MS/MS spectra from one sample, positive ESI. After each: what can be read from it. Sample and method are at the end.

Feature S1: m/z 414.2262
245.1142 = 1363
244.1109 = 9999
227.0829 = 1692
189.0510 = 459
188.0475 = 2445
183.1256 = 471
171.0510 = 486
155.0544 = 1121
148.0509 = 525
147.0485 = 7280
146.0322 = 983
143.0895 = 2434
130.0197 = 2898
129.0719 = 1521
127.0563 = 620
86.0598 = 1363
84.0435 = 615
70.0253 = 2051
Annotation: Probably not a sample metabolite as such: magnesium adduct ion, MgC18H36N3O4S+. Estimated probability 0.63. Retention 0.7 min.

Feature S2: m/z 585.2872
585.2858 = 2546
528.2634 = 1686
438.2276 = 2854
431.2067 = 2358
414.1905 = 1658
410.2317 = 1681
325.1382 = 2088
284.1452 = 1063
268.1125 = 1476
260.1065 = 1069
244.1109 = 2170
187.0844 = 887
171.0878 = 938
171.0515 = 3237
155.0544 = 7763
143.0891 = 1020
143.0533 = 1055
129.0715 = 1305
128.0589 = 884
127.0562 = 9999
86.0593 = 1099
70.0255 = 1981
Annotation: By mass alone: 86.0593 C4H8NO+. Retention 1.5 min.

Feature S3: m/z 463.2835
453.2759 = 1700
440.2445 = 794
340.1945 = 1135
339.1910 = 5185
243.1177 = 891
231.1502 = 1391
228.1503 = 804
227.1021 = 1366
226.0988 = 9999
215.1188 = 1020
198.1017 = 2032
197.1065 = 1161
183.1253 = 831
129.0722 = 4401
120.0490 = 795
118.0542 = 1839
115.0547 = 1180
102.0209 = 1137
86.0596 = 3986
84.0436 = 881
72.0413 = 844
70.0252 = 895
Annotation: By mass alone: 115.0547 C9H7+, 86.0596 C4H8NO+. Retention 2.9 min.

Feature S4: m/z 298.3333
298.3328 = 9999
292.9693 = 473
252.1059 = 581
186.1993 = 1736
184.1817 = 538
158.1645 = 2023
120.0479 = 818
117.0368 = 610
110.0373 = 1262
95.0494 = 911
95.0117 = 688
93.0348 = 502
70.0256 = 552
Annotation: By mass alone: 95.0494 C6H7O+. Retention 5.4 min.

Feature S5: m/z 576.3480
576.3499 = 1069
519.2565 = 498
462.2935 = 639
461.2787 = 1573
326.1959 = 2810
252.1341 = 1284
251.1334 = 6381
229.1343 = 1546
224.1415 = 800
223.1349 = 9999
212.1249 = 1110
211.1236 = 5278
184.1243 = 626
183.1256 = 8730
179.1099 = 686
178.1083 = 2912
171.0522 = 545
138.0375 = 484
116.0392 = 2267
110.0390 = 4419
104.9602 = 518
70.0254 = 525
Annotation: Formula candidates: C31H50N3O5S+ 0.14. Retention 6.0 min.

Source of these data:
Organism: Paenibacillus
MS platform: impact HD
Sample: treatment: coffee extract; material: bacterial culture extract; medium: BHI; time: 48 h
Project: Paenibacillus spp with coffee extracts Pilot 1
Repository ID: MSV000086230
